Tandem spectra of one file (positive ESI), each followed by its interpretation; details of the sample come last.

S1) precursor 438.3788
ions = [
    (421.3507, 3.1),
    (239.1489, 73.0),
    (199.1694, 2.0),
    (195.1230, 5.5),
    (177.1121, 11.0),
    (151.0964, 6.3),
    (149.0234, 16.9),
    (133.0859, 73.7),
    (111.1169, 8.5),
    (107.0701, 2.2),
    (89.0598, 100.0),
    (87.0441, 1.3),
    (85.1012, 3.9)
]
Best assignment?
C23H52NO6+; most likely C23H48O6 as [M+NH4]+. No structure assigned. Retention time: 775 s.
Fragment ions: m/z 239.1489 C10H23O6+ (C13H29N lost) | m/z 195.1230 C8H19O5+ | m/z 151.0964 C6H15O4+ | m/z 111.1169 C8H15+
Possible structures for C23H48O6 [M+NH4]+ (probability): 2-[2-[2-[2-(2-tridecoxyethoxy)ethoxy]ethoxy]ethoxy]ethanol, CCCCCCCCCCCCCOCCOCCOCCOCCOCCO 13% | CCCCCCCCCCCC(C)OCCOCCOCCOCCOCCO (in silico) 8% | CCCCCCCC(CCCCC)OCCOCCOCCOCCOCCO 3% | other 76%

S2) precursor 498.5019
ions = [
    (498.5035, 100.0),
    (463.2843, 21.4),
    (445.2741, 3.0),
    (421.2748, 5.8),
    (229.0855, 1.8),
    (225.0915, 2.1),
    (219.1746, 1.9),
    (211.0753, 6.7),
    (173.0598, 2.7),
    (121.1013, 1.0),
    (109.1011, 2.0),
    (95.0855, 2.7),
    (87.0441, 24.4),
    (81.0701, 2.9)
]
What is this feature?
By mass alone: 109.1011 C8H13+, 95.0855 C7H11+, 87.0441 C4H7O2+, 81.0701 C6H9+. Retention time: 754 s.

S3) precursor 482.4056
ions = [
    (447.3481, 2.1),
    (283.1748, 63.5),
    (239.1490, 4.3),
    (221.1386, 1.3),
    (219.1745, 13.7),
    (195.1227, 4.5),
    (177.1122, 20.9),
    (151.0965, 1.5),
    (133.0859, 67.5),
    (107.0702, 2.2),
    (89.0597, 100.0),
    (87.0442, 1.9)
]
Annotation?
C25H56NO7+; most likely C25H52O7 as [M+NH4]+. No structure assigned. Class: Organooxygen compounds. Retention time: 780 s.
Fragment ions: m/z 283.1748 C12H27O7+ (C13H29N lost) | m/z 239.1490 C10H23O6+ | m/z 219.1745 C15H23O+ | m/z 195.1227 C8H19O5+
Possible structures for C25H52O7 [M+NH4]+ (probability): CCCCCCCCCCCCCOCCOCCOCCOCCOCCOCCO 27% | CCCCCCCCCCCC(C)OCCOCCOCCOCCOCCOCCO (in silico) 8% | other 65%

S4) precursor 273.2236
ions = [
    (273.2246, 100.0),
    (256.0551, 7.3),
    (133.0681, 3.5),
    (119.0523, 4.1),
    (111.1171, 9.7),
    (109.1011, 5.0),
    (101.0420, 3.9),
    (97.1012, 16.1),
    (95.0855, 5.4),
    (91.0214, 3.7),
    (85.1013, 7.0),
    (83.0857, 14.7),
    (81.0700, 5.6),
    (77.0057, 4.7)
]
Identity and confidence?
C16H33OS+; most likely C16H32OS as [M+H]+. No structure assigned. Retention time: 760 s.
Fragment ions: m/z 273.2246 precursor | m/z 133.0681 C6H13OS+ (C10H20 lost) | m/z 119.0523 C5H11OS+ (C11H22 lost) | m/z 111.1171 C8H15+ (C8H18OS lost) | m/z 109.1011 C8H13+ (C8H20OS lost) | m/z 101.0420 C5H9S+ (C11H24O lost) | m/z 97.1012 C7H13+ (C9H20OS lost) | m/z 95.0855 C7H11+ (C9H22OS lost) | m/z 91.0214 C3H7OS+ (C13H26 lost) | m/z 85.1013 C6H13+ (C10H20OS lost) | m/z 83.0857 C6H11+ (C10H22OS lost) | m/z 81.0700 C6H9+ (C10H24OS lost) | m/z 77.0057 C2H5OS+ (C14H28 lost)

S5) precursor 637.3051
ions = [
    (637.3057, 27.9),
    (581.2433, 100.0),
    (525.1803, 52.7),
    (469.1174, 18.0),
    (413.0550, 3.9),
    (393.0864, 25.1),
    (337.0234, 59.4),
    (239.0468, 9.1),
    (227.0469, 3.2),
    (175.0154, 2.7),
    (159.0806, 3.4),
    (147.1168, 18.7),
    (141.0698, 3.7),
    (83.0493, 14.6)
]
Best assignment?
Tentative composition C33H51O8P2+. Retention time: 769 s.
Fragment ions: m/z 637.3057 precursor | m/z 581.2433 C29H43O8P2+ (C4H8 lost) | m/z 525.1803 C25H35O8P2+ (C8H16 lost) | m/z 469.1174 C21H27O8P2+ (C12H24 lost) | m/z 393.0864 C15H23O8P2+ | m/z 337.0234 C11H15O8P2+ | m/z 239.0468 C11H12O4P+ | m/z 147.1168 C11H15+ | m/z 83.0493 C5H7O+

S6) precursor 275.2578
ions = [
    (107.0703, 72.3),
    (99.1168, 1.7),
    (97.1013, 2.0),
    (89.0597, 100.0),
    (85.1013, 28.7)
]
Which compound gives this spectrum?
Likely 2-(2-dodecoxyethoxy)ethanol, CCCCCCCCCCCCOCCOCCO or a close isomer (C16H34O3, [M+H]+). Class: Organooxygen compounds. Retention time: 774 s.
Fragment ions: m/z 107.0703 C4H11O3+ (C12H24 lost) | m/z 85.1013 C6H13+ (C10H22O3 lost)
Possible structures for C16H34O3 [M+H]+ (probability): 2-(2-dodecoxyethoxy)ethanol, CCCCCCCCCCCCOCCOCCO 76% | other 24%

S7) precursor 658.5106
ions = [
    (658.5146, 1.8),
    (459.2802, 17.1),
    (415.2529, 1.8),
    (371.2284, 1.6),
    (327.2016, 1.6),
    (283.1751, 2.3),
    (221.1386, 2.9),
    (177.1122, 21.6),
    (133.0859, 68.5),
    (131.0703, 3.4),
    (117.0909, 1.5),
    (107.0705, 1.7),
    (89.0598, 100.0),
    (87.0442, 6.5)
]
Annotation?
C33H72NO11+; most likely C33H68O11 as [M+NH4]+. No structure assigned. Class: Organooxygen compounds. Retention time: 768 s.
Fragment ions: m/z 658.5146 precursor | m/z 459.2802 C20H43O11+ (C13H29N lost) | m/z 177.1122 C8H17O4+ | m/z 133.0859 C6H13O3+ | m/z 89.0598 C4H9O2+ | m/z 87.0442 C4H7O2+
Possible structures for C33H68O11 [M+NH4]+ (probability): C13-Alcohol-10-ethoxylate, CCCCCCCCCCCCCOCCOCCOCCOCCOCCOCCOCCOCCOCCOCCO 23% | CCCCCCCCCCCC(C)OCCOCCOCCOCCOCCOCCOCCOCCOCCOCCO 20% | CC(C)CCCCCCCCCCOCCOCCOCCOCCOCCOCCOCCOCCOCCOCCO 5% | other 52%

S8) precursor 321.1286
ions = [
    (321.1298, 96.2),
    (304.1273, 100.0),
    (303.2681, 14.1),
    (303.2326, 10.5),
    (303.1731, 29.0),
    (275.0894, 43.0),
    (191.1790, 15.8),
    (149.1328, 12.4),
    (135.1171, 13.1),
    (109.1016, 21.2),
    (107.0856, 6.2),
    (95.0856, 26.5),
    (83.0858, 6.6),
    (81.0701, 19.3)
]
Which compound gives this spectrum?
C19H22NaOS+; most likely C19H22OS as [M+Na]+. No structure assigned. This ion alone may not settle the call. Retention time: 762 s.
Fragment ions: m/z 321.1298 precursor | m/z 304.1273 C19H21NaS+• | m/z 149.1328 C11H17+ (C8H5NaOS lost) | m/z 135.1171 C10H15+ (C9H7NaOS lost) | m/z 109.1016 C8H13+ | m/z 107.0856 C8H11+ | m/z 95.0856 C7H11+ | m/z 83.0858 C6H11+ | m/z 81.0701 C6H9+

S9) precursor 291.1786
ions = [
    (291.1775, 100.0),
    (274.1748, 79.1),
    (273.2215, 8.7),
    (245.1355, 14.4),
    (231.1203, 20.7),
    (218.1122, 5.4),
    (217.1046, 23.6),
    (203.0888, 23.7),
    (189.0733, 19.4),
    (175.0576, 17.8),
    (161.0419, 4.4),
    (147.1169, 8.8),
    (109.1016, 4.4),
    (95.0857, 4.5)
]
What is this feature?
Tentative composition C18H27OS+. Retention time: 753 s.
Fragment ions: m/z 291.1775 precursor | m/z 274.1748 C18H26S+• | m/z 245.1355 C16H21S+ (C2H6O lost) | m/z 231.1203 C15H19S+ (C3H8O lost) | m/z 217.1046 C14H17S+ (C4H10O lost) | m/z 203.0888 C13H15S+ (C5H12O lost) | m/z 189.0733 C12H13S+ (C6H14O lost) | m/z 175.0576 C11H11S+ (C7H16O lost) | m/z 161.0419 C10H9S+ (C8H18O lost) | m/z 147.1169 C11H15+ (C7H12OS lost) | m/z 109.1016 C8H13+ (C10H14OS lost) | m/z 95.0857 C7H11+ (C11H16OS lost)

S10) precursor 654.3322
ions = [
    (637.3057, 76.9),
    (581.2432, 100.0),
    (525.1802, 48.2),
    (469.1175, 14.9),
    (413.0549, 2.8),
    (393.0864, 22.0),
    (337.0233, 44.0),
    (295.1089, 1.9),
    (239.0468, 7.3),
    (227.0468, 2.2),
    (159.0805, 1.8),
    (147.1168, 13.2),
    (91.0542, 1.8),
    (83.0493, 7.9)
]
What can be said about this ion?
[M+NH4]+ of C33H50O8P2; best candidate, uncertain: CC(C)(C)c1ccc(OP2(=O)OCC3(CO2)COP(=O)(Oc2ccc(C(C)(C)C)cc2C(C)(C)C)OC3)c(C(C)(C)C)c1. Retention time: 769 s.
Fragment ions: m/z 637.3057 C33H51O8P2+ (NH3 lost) | m/z 581.2432 C29H43O8P2+ (C4H11N lost) | m/z 525.1802 C25H35O8P2+ (C8H19N lost) | m/z 469.1175 C21H27O8P2+ (C12H27N lost) | m/z 393.0864 C15H23O8P2+ | m/z 337.0233 C11H15O8P2+ | m/z 239.0468 C11H12O4P+ | m/z 147.1168 C11H15+ | m/z 83.0493 C5H7O+
Possible structures for C33H50O8P2 [M+NH4]+ (probability): CC(C)(C)c1ccc(OP2(=O)OCC3(CO2)COP(=O)(Oc2ccc(C(C)(C)C)cc2C(C)(C)C)OC3)c(C(C)(C)C)c1 66% | other 34%

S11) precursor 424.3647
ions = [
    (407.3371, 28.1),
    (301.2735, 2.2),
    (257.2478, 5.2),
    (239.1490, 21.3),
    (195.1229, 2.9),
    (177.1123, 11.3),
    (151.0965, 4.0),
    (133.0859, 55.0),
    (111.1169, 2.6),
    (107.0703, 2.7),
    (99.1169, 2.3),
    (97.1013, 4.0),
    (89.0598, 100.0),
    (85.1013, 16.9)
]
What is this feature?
Likely Laureth-5, CCCCCCCCCCCCOCCOCCOCCOCCOCCO or a close isomer (C22H46O6, [M+NH4]+). Retention time: 764 s.
Fragment ions: m/z 407.3371 C22H47O6+ (NH3 lost) | m/z 239.1490 C10H23O6+ (C12H27N lost) | m/z 151.0965 C6H15O4+ | m/z 85.1013 C6H13+
Possible structures for C22H46O6 [M+NH4]+ (probability): Laureth-5, CCCCCCCCCCCCOCCOCCOCCOCCOCCO 82% | other 18%

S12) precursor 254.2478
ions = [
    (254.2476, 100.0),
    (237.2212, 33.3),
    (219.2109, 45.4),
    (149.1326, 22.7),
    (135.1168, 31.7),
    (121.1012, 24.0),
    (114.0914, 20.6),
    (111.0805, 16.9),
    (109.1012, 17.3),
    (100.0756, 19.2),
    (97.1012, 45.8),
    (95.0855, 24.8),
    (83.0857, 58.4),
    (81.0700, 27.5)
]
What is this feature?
C16H32NO+; most likely C16H31NO as [M+H]+. No structure assigned. Class: Fatty Acyls. Retention time: 774 s.
Fragment ions: m/z 254.2476 precursor | m/z 237.2212 C16H29O+ (NH3 lost) | m/z 219.2109 C16H27+ (H2O + NH3 lost) | m/z 135.1168 C10H15+ (C6H17NO lost) | m/z 121.1012 C9H13+ (C7H19NO lost) | m/z 114.0914 C6H12NO+ (C10H20 lost) | m/z 111.0805 C7H11O+ (C9H21N lost) | m/z 109.1012 C8H13+ (C8H19NO lost) | m/z 100.0756 C5H10NO+ (C11H22 lost) | m/z 97.1012 C7H13+ (C9H19NO lost) | m/z 95.0855 C7H11+ (C9H21NO lost) | m/z 83.0857 C6H11+ (C10H21NO lost) | m/z 81.0700 C6H9+ (C10H23NO lost)

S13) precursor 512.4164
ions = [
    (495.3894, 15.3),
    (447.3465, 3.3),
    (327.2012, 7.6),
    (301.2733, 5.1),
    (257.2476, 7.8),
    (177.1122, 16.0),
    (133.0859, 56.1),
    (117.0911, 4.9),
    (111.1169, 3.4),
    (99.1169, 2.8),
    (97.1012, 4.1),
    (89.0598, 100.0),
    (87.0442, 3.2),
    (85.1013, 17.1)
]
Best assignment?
Likely Dodecylheptaglycol, CCCCCCCCCCCCOCCOCCOCCOCCOCCOCCOCCO or a close isomer (C26H54O8, [M+NH4]+). Class: Organooxygen compounds. Retention time: 761 s.
Fragment ions: m/z 495.3894 C26H55O8+ (NH3 lost) | m/z 327.2012 C14H31O8+ (C12H27N lost) | m/z 257.2476 C16H33O2+ | m/z 177.1122 C8H17O4+ | m/z 133.0859 C6H13O3+ | m/z 117.0911 C6H13O2+ | m/z 97.1012 C7H13+ | m/z 89.0598 C4H9O2+ | m/z 85.1013 C6H13+
Possible structures for C26H54O8 [M+NH4]+ (probability): Dodecylheptaglycol, CCCCCCCCCCCCOCCOCCOCCOCCOCCOCCOCCO 70% | other 30%

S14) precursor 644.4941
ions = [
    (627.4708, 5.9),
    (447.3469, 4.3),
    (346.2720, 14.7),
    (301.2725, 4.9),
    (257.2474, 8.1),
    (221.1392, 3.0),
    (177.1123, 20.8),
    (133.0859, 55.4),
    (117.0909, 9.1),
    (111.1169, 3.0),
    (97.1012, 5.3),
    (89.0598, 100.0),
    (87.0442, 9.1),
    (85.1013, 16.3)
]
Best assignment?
Tentatively CCCCCCCCCCCCOCCOCCOCCOCCOCCOCCOCCOCCOCCOCCO or a related isomer (C32H66O11, [M+NH4]+). Class: Organooxygen compounds. Retention time: 755 s.
Fragment ions: m/z 627.4708 C32H67O11+ (NH3 lost) | m/z 301.2725 C18H37O3+ | m/z 257.2474 C16H33O2+ | m/z 177.1123 C8H17O4+ | m/z 133.0859 C6H13O3+ | m/z 117.0909 C6H13O2+ | m/z 97.1012 C7H13+ | m/z 89.0598 C4H9O2+ | m/z 87.0442 C4H7O2+ | m/z 85.1013 C6H13+
Possible structures for C32H66O11 [M+NH4]+ (probability): CCCCCCCCCCCCOCCOCCOCCOCCOCCOCCOCCOCCOCCOCCO 67% | CC(C)CC(C)CC(CC(C)C)OCCOCCOCCOCCOCCOCCOCCOCCOCCOCCO 3% | other 30%

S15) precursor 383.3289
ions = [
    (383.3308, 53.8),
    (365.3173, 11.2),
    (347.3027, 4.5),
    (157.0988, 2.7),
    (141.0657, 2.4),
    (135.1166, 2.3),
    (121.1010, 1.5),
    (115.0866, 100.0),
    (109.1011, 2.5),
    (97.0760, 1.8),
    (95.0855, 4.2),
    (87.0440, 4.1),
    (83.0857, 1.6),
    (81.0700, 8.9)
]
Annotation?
Formula candidates: C22H43N2O3+ (score 0.72, explains 89%). The first would be C22H42N2O3 as [M+H]+. Under C22H43N2O3+: main product ions: 365.3173 C22H41N2O2+, 115.0866 C5H11N2O+, 95.0855 C7H11+, 87.0440 C4H7O2+, 81.0700 C6H9+. Losses from the precursor: H2O to 365.3173. Retention time: 778 s.

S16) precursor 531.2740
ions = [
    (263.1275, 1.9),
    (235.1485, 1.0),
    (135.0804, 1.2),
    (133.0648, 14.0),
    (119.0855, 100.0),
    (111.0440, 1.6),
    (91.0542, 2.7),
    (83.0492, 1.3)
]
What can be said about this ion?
Formula candidates: C33H39O6+ (score 0.57, explains 100%). The first would be C33H38O6 as [M+H]+. Under C33H39O6+: fragment formulas: 133.0648 C9H9O+, 119.0855 C9H11+. Retention time: 774 s.

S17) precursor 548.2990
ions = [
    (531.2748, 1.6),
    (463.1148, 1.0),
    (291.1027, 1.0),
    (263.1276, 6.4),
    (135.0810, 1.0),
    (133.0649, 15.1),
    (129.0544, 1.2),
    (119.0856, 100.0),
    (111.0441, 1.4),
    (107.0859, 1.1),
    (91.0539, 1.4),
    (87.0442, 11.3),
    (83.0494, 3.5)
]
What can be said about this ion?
Formula candidates: C26H47NO9P+ (score 0.63, explains 97%); C33H42NO6+ (score 0.22, explains 97%). The first would be C26H46NO9P as [M+H]+. Under C26H47NO9P+: assigned ions: 263.1276 C15H19O4+, 133.0649 C9H9O+, 119.0856 C9H11+, 87.0442 C4H7O2+. Retention time: 780 s.

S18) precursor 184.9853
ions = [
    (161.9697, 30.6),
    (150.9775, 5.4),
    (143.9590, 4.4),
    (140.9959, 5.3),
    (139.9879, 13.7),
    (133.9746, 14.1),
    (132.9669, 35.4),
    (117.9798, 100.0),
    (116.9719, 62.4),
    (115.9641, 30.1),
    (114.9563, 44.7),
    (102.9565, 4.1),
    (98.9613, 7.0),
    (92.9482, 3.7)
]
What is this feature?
Likely inorganic or metal-containing ion. Retention time: 759 s.

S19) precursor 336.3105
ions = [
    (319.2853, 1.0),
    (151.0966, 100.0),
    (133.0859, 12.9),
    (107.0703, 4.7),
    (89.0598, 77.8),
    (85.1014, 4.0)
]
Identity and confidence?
Likely Triethylene Glycol Monododecyl Ether, CCCCCCCCCCCCOCCOCCOCCO or a close isomer (C18H38O4, [M+NH4]+). Retention time: 759 s.
Fragment ions: m/z 151.0966 C6H15O4+ (C12H27N lost) | m/z 107.0703 C4H11O3+ | m/z 85.1014 C6H13+
Possible structures for C18H38O4 [M+NH4]+ (probability): Triethylene Glycol Monododecyl Ether, CCCCCCCCCCCCOCCOCCOCCO 72% | 2-[2-[2-(10-methylundecoxy)ethoxy]ethoxy]ethanol, CC(C)CCCCCCCCCOCCOCCOCCO 6% | 2-[2-[2-(3-methylundecoxy)ethoxy]ethoxy]ethanol, CCCCCCCCC(C)CCOCCOCCOCCO 5% | 2-[2-[2-(9-methylundecoxy)ethoxy]ethoxy]ethanol, CCC(C)CCCCCCCCOCCOCCOCCO 4% | 2-[2-[2-(5-methylundecoxy)ethoxy]ethoxy]ethanol, CCCCCCC(C)CCCCOCCOCCOCCO 3% | other 10%

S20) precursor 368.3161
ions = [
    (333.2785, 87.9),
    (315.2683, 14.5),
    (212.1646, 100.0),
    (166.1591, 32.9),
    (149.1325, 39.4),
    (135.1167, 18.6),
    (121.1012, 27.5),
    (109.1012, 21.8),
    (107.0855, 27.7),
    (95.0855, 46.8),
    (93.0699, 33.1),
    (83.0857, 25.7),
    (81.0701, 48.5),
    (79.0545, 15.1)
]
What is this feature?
Tentatively the lipid FA 20:1 amide of glycine (C22H41NO3, [M+H]+). Retention time: 764 s.
Fragment ions: m/z 333.2785 C22H37O2+ (H2O + NH3 lost) | m/z 315.2683 C22H35O+ (2 H2O + NH3 lost) | m/z 212.1646 C12H22NO2+ (C10H20O lost) | m/z 166.1591 C11H20N+ | m/z 149.1325 C11H17+ | m/z 135.1167 C10H15+ | m/z 121.1012 C9H13+ | m/z 109.1012 C8H13+ | m/z 107.0855 C8H11+ | m/z 95.0855 C7H11+ | m/z 93.0699 C7H9+ | m/z 83.0857 C6H11+ | m/z 81.0701 C6H9+ | m/z 79.0545 C6H7+

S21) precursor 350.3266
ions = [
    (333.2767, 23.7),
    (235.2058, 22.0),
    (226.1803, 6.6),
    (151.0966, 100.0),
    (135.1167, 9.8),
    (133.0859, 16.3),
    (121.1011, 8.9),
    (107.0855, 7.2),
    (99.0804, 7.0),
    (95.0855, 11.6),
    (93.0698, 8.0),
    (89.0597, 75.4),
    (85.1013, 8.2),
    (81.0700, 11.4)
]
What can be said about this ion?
Tentatively 2-[2-(2-tridecoxyethoxy)ethoxy]ethanol, CCCCCCCCCCCCCOCCOCCOCCO or a related isomer (C19H40O4, [M+NH4]+). Retention time: 780 s.
Fragment ions: m/z 151.0966 C6H15O4+ (C13H29N lost) | m/z 135.1167 C10H15+ | m/z 121.1011 C9H13+ | m/z 107.0855 C8H11+ | m/z 99.0804 C6H11O+ | m/z 95.0855 C7H11+ | m/z 93.0698 C7H9+ | m/z 85.1013 C6H13+ | m/z 81.0700 C6H9+
Possible structures for C19H40O4 [M+NH4]+ (probability): 2-[2-(2-tridecoxyethoxy)ethoxy]ethanol, CCCCCCCCCCCCCOCCOCCOCCO 32% | 2-[2-(2-tridecan-2-yloxyethoxy)ethoxy]ethanol, CCCCCCCCCCCC(C)OCCOCCOCCO 5% | other 63%

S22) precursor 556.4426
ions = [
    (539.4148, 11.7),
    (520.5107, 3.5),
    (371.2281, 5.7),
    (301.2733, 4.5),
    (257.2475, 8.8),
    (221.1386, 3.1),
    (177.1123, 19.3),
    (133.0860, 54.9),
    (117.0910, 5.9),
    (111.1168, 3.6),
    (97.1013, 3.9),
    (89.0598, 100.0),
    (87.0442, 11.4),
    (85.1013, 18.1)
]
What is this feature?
Tentatively Octaethylene glycol monododecyl ether, CCCCCCCCCCCCOCCOCCOCCOCCOCCOCCOCCOCCO or a related isomer (C28H58O9, [M+NH4]+). Retention time: 758 s.
Fragment ions: m/z 539.4148 C28H59O9+ (NH3 lost) | m/z 371.2281 C16H35O9+ (C12H27N lost) | m/z 301.2733 C18H37O3+ | m/z 257.2475 C16H33O2+ | m/z 177.1123 C8H17O4+ | m/z 133.0860 C6H13O3+ | m/z 117.0910 C6H13O2+ | m/z 89.0598 C4H9O2+ | m/z 87.0442 C4H7O2+ | m/z 85.1013 C6H13+
Possible structures for C28H58O9 [M+NH4]+ (probability): Octaethylene glycol monododecyl ether, CCCCCCCCCCCCOCCOCCOCCOCCOCCOCCOCCOCCO 58% | other 42%

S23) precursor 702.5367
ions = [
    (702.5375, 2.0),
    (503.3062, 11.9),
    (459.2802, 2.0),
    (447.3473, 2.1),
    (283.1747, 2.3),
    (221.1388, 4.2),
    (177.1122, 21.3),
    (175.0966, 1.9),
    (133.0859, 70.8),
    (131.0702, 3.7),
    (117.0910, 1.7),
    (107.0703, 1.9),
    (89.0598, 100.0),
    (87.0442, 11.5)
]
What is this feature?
Tentative composition C35H76NO12+. Retention time: 765 s.
Fragment ions: m/z 702.5375 precursor | m/z 503.3062 C22H47O12+ (C13H29N lost) | m/z 221.1388 C10H21O5+ | m/z 177.1122 C8H17O4+ | m/z 133.0859 C6H13O3+ | m/z 89.0598 C4H9O2+ | m/z 87.0442 C4H7O2+
Possible structures for C35H72O12 [M+NH4]+ (probability): CCCCCCCCCCCCCOCCOCCOCCOCCOCCOCCOCCOCCOCCOCCOCCO 41% | other 59%

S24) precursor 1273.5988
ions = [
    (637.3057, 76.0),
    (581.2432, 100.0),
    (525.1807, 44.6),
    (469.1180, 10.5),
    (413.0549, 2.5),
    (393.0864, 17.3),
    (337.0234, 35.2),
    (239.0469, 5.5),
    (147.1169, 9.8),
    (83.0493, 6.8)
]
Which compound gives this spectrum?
The ion at 637.3057 would be the monomer if this is a proton-bound dimer. By mass alone: 147.1169 C11H15+, 83.0493 C5H7O+. Retention time: 770 s.

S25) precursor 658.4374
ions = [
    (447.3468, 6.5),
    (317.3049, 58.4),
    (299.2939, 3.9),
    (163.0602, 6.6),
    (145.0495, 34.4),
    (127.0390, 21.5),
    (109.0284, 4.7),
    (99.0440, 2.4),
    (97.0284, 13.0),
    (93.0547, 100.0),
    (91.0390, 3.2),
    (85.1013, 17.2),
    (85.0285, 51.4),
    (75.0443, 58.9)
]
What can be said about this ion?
Tentative composition C31H64NO13+. Retention time: 757 s.
Fragment ions: m/z 447.3468 C28H47O4+ | m/z 317.3049 C19H41O3+ | m/z 163.0602 C6H11O5+ | m/z 145.0495 C6H9O4+ | m/z 127.0390 C6H7O3+ | m/z 109.0284 C6H5O2+ | m/z 97.0284 C5H5O2+ | m/z 93.0547 C3H9O3+ | m/z 85.1013 C6H13+ | m/z 85.0285 C4H5O2+ | m/z 75.0443 C3H7O2+

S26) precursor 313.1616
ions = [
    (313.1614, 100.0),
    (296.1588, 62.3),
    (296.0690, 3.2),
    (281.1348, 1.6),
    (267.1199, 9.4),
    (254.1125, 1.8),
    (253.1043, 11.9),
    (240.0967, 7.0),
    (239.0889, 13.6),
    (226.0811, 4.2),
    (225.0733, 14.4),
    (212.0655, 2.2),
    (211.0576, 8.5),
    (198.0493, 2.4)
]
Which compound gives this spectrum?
Tentative composition C20H25OS+. Retention time: 778 s.
Fragment ions: m/z 313.1614 precursor | m/z 296.1588 C20H24S+• | m/z 267.1199 C18H19S+ (C2H6O lost) | m/z 253.1043 C17H17S+ (C3H8O lost) | m/z 240.0967 C16H16S+• | m/z 239.0889 C16H15S+ (C4H10O lost) | m/z 225.0733 C15H13S+ (C5H12O lost) | m/z 211.0576 C14H11S+ (C6H14O lost)

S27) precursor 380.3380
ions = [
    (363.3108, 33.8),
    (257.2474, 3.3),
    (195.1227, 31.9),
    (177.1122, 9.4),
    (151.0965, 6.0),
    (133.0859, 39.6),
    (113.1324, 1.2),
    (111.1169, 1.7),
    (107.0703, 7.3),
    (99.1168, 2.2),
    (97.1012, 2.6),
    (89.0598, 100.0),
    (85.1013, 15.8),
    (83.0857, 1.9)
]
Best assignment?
Likely 3,6,9,12-Tetraoxatetracosan-1-ol, CCCCCCCCCCCCOCCOCCOCCOCCO or a close isomer (C20H42O5, [M+NH4]+). Retention time: 765 s.
Fragment ions: m/z 363.3108 C20H43O5+ (NH3 lost) | m/z 195.1227 C8H19O5+ (C12H27N lost) | m/z 151.0965 C6H15O4+ | m/z 107.0703 C4H11O3+ | m/z 85.1013 C6H13+
Possible structures for C20H42O5 [M+NH4]+ (probability): 3,6,9,12-Tetraoxatetracosan-1-ol, CCCCCCCCCCCCOCCOCCOCCOCCO 83% | 2-[2-[2-[2-(3-methylundecoxy)ethoxy]ethoxy]ethoxy]ethanol, CCCCCCCCC(C)CCOCCOCCOCCOCCO 6% | other 11%

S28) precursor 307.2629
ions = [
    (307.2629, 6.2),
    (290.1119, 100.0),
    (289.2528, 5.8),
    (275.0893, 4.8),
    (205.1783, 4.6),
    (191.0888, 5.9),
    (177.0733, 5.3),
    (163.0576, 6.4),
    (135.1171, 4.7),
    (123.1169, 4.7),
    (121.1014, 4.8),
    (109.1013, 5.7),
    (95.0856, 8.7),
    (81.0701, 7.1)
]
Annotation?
The ion is C20H35O2+. Much of the strong signal is not assigned to this ion. Retention time: 762 s.

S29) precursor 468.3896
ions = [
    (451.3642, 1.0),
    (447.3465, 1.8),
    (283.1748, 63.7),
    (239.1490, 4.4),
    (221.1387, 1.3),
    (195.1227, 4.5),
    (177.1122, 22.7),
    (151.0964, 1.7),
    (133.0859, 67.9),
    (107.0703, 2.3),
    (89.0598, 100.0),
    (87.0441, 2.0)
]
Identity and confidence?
C24H54NO7+; most likely C24H50O7 as [M+NH4]+. No structure assigned. Retention time: 752 s.
Fragment ions: m/z 283.1748 C12H27O7+ (C12H27N lost) | m/z 239.1490 C10H23O6+ | m/z 195.1227 C8H19O5+
Possible structures for C24H50O7 [M+NH4]+ (probability): Hexaethylene glycol monododecyl ether, CCCCCCCCCCCCOCCOCCOCCOCCOCCOCCO 38% | CCCCCCCCCCC(C)OCCOCCOCCOCCOCCOCCO (in silico) 5% | other 57%
